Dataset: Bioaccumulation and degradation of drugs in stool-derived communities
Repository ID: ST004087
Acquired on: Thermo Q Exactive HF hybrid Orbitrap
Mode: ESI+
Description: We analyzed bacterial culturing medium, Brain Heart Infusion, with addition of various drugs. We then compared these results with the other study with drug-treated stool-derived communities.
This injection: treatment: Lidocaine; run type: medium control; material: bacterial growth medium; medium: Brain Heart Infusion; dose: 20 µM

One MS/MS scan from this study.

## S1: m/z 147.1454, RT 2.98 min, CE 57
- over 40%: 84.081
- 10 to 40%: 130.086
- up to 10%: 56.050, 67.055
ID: Unassigned. The spectrum may be mixed.
